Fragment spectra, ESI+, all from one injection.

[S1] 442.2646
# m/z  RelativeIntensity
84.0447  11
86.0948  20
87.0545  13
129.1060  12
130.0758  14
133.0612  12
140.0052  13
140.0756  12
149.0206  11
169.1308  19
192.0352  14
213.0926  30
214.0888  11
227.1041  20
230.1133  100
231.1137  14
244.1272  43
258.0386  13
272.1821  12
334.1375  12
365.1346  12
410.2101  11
Best ion formula, uncertain: C20H36N5O6+. The call may need more than this one scan. Retention 2.6 min.

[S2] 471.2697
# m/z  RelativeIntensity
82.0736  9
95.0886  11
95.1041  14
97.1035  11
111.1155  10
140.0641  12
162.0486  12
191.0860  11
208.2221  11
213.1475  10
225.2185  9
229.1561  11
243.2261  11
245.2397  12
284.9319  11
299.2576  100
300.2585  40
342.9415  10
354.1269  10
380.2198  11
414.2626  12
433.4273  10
Likely the lipid LPG 15:0 (C21H43O9P, [M+H]+). Confidence 0.74. Retention 6.4 min.
Fragment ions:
- 191.0860 = C15H11+
- 213.1475 = C12H21O3+
- 299.2576 = C18H35O3+

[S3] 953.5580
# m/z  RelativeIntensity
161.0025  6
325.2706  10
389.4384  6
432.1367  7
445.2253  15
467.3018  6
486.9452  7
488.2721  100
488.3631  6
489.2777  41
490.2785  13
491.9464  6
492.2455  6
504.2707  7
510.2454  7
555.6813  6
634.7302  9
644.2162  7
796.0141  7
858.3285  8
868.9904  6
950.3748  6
Tentatively the lipid LPE 17:1 (C22H44NO7P, [2M+Na]+). Another ion of the same compound would help confirm this. Confidence 0.60. Retention 6.5 min.
Fragment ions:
- 325.2706 = C18H38NaO3+

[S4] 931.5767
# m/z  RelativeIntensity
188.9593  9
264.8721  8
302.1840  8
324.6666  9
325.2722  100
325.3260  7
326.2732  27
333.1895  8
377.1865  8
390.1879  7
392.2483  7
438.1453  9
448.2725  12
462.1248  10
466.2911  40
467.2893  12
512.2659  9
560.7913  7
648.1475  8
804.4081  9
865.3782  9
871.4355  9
Best ion formula, uncertain: C44H89N2O14P2+. Another ion of the same compound would help confirm this. Retention 6.5 min.

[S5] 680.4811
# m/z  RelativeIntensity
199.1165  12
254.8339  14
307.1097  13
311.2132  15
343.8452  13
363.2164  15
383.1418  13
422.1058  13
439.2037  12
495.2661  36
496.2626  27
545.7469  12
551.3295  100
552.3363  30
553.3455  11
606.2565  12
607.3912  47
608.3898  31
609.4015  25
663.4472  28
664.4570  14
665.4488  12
Best ion formula, uncertain: C42H67NO4P+. Another ion of the same compound would help confirm this. Confidence 0.64. Retention 8.2 min.
Fragment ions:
- 307.1097 = C16H20O4P+
- 383.1418 = C22H24O4P+
- 439.2037 = C26H32O4P+
- 495.2661 = C30H40O4P+
- 496.2626 = C29H39NO4P+
- 551.3295 = C34H48O4P+
- 552.3363 = C34H49O4P+•
- 553.3455 = C34H50O4P+
- 607.3912 = C38H56O4P+

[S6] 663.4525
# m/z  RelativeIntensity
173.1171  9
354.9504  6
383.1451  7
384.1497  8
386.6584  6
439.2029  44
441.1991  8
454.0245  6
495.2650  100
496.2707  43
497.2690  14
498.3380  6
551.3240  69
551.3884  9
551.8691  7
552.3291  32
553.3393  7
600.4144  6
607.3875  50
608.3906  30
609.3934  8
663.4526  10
Likely Tris(2,4-di-tert-butylphenyl)phosphate, CC(C)(C)c1ccc(OP(=O)(Oc2ccc(C(C)(C)C)cc2C(C)(C)C)Oc2ccc(C(C)(C)C)cc2C(C)(C)C)c(C(C)(C)C)c1 or a close isomer (C42H63O4P, [M+H]+). Retention 8.4 min.

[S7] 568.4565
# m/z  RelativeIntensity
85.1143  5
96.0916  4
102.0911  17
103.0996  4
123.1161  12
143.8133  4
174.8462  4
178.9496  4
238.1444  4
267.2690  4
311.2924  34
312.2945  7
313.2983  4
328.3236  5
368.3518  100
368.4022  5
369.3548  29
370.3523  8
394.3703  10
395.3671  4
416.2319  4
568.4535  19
Ion C33H62NO6+, likely [M+H]+ of C33H61NO6; structure open. Confidence 0.81. Retention 8.5 min.
Fragment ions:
- 102.0911 = C5H12NO+
- 123.1161 = C9H15+
- 368.3518 = C23H46NO2+
- 568.4535 = C33H62NO6+ precursor
Chance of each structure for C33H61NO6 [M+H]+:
- 21% CCCCCCCCCCCCCCCCCC(=O)OCCN1C(C)(C)CC(OC(=O)CCC(=O)O)CC1(C)C (in silico)
- 79% other

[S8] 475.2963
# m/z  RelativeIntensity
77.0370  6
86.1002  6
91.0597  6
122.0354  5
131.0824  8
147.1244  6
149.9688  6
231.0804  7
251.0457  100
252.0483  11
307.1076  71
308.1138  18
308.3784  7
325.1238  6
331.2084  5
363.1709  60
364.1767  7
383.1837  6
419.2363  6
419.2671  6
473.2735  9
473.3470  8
Best ion formula, uncertain: C28H44O4P+. Retention 8.5 min.

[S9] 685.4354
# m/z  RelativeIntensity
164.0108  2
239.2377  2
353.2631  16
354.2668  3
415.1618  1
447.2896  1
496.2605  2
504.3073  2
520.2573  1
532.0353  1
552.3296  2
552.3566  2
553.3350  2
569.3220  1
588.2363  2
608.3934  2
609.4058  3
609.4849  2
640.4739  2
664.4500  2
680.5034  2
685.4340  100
Best ion formula, uncertain: C42H63NaO4P+. Another ion of the same compound would help confirm this. Retention 8.5 min.

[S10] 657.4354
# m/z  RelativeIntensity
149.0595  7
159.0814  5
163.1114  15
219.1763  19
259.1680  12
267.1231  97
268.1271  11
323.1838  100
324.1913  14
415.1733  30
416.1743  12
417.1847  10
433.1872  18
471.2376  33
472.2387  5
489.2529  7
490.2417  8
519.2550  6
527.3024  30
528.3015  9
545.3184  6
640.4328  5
Composition C39H61O8+; not identified further. Retention 8.5 min.

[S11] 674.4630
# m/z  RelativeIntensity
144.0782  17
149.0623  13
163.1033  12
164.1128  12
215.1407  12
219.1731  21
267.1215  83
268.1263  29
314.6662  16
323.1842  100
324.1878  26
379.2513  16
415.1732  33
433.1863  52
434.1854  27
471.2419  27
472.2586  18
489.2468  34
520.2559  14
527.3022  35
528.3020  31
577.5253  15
Best ion formula, uncertain: C39H64NO8+. Retention 8.6 min.

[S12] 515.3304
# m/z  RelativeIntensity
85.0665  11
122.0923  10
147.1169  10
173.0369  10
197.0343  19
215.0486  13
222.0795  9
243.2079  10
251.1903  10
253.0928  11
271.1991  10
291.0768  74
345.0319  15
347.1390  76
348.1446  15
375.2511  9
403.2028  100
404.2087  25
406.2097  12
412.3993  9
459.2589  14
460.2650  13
Ion C31H48O4P+, likely [M+H]+ of C31H47O4P; structure open. Retention 9.6 min.

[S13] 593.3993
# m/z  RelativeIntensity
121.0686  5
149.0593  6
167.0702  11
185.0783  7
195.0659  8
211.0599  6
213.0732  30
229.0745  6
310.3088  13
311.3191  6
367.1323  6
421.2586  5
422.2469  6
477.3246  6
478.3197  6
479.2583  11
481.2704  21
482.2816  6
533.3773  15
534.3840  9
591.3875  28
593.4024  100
Tentatively tris(2-ethylhexyl) 2-acetyloxypropane-1,2,3-tricarboxylate, CCCCC(CC)COC(=O)CC(CC(=O)OCC(CC)CCCC)(OC(C)=O)C(=O)OCC(CC)CCCC (C32H58O8, [M+Na]+). Retention 10.2 min.

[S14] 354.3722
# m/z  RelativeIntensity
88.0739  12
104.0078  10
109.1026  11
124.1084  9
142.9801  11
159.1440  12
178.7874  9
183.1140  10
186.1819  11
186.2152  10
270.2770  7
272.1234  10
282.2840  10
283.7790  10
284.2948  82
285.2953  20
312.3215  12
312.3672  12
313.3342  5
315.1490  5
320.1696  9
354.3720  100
Ion C23H48NO+, likely [M+H]+ of C23H47NO; structure open. Retention 10.3 min.

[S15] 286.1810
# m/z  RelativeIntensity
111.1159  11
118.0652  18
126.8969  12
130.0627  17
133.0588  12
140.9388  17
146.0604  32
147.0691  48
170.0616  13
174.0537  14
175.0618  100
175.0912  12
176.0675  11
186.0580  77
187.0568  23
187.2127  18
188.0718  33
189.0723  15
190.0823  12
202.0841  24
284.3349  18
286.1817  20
Best ion formula, uncertain: C18H24NO2+. Some main peaks are unassigned, so the spectrum may be mixed. Retention 10.4 min.

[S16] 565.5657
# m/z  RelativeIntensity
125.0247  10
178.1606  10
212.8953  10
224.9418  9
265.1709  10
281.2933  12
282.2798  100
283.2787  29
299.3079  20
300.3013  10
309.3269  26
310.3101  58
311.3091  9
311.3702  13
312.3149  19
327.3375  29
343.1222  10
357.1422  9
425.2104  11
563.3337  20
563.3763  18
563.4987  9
Best ion formula, uncertain: C36H73N2O2+. Confidence 0.56. Retention 10.5 min.
Fragment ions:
- 282.2798 = C18H36NO+
- 309.3269 = C20H41N2+
- 310.3101 = C20H40NO+
- 327.3375 = C20H43N2O+
Chance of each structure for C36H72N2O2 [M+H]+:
- 25% N-[2-(hexadecanoylamino)ethyl]octadecanamide, CCCCCCCCCCCCCCCCCC(=O)NCCNC(=O)CCCCCCCCCCCCCCC
- 7% N-[4-(hexadecanoylamino)butyl]hexadecanamide, CCCCCCCCCCCCCCCC(=O)NCCCCNC(=O)CCCCCCCCCCCCCCC
- 68% other

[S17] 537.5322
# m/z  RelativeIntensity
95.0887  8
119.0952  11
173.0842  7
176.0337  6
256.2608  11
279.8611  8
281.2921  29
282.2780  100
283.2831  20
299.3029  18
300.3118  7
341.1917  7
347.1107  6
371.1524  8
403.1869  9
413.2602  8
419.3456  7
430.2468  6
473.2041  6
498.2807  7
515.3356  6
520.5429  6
Composition C34H69N2O2+; not identified further. This scan alone may not settle the call. Retention 10.6 min.

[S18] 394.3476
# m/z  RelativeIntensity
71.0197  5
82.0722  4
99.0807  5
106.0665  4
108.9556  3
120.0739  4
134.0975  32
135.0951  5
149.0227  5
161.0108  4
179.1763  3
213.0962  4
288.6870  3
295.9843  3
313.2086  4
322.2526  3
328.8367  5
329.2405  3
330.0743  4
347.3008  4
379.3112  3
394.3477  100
Best ion formula, uncertain: C28H44N+. Retention 10.6 min.

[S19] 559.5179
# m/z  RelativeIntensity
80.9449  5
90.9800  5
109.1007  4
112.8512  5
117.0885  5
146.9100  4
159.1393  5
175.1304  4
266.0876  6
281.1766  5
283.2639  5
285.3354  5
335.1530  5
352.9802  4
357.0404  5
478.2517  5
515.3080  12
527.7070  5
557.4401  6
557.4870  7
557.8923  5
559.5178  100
Composition C34H68N2NaO2+; not identified further. Another ion of the same compound would help confirm this. Retention 10.6 min.

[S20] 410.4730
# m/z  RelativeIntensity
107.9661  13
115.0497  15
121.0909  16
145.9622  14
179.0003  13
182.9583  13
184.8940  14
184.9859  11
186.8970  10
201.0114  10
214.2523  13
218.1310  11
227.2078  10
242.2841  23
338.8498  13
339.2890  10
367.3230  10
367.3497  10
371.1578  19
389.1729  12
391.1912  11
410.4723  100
Best ion formula, uncertain: C28H60N+. Some main peaks are unassigned, so the spectrum may be mixed. Retention 11.1 min.

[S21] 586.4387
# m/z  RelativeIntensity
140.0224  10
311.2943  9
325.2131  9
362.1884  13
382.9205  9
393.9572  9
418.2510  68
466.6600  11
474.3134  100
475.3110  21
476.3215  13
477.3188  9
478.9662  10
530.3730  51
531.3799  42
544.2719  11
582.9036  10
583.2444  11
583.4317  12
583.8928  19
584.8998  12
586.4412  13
Best ion formula, uncertain: C36H61NO3P+. This scan alone may not settle the call. Retention 11.9 min.

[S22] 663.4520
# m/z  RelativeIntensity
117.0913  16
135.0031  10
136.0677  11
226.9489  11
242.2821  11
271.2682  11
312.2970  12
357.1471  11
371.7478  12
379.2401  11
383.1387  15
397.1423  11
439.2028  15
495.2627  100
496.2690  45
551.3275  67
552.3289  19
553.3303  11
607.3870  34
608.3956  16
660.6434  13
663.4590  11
Composition C42H64O4P+; not identified further. Retention 13.1 min.

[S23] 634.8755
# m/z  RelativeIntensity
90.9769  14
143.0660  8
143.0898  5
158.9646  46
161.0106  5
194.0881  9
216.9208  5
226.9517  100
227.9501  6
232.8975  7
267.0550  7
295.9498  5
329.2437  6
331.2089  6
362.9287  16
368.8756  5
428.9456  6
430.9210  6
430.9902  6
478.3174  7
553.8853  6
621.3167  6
Reads as inorganic or metal-containing ion. Confidence 0.65. Retention 13.2 min.

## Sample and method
Organism: Staphylococcus aureus
MS platform: maXis
Material: bacterial culture
Data set: Microbial Demo Data ASM 2017
Repository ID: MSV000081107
